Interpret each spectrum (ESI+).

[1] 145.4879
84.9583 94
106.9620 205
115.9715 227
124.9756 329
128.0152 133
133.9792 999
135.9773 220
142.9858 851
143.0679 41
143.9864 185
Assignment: Likely inorganic or metal-containing ion. Confidence 0.80. RT 4.1 min.

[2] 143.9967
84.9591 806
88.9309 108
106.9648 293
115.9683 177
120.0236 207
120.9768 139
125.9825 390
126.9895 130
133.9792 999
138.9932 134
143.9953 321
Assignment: Likely inorganic or metal-containing ion. Confidence 0.80. RT 4.1 min.

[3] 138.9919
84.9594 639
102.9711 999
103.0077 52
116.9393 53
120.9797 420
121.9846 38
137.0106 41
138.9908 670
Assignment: Reads as calcium adduct ion (CaCH7O5+). Confidence 0.79. RT 4.1 min.

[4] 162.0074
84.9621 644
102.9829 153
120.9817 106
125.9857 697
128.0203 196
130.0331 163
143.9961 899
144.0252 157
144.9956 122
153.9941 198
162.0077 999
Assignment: Likely inorganic or metal-containing ion. Confidence 0.80. RT 4.2 min.

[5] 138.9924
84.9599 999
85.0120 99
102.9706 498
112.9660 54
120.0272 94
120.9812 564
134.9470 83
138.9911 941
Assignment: Reads as calcium adduct ion (CaCH7O5+). Confidence 0.79. RT 4.2 min.

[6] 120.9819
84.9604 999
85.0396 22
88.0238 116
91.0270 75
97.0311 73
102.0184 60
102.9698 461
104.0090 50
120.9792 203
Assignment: Reads as calcium adduct ion (CaCH5O4+). A better scan would help confirm this. Confidence 0.77. RT 4.2 min.

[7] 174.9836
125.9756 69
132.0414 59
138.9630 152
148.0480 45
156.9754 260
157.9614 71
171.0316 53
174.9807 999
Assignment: Likely inorganic or metal-containing ion. A better scan would help confirm this. Confidence 0.77. RT 4.3 min.

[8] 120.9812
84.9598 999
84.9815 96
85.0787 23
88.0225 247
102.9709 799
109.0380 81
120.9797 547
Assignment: Reads as calcium adduct ion (CaCH5O4+). A better scan would help confirm this. Confidence 0.78. RT 4.3 min.

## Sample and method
Sample origin: Homo sapiens
MS platform: maXis
Preparation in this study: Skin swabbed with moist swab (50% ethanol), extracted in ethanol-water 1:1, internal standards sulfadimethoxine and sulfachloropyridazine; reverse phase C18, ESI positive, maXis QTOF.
Extract: ethanol-water 1:1
Material: facial skin swab
Method: C18 reverse phase, ESI positive, maXis
Clinical group: healthy
Study: Shiseido skin samples
Tags: skin, beauty products
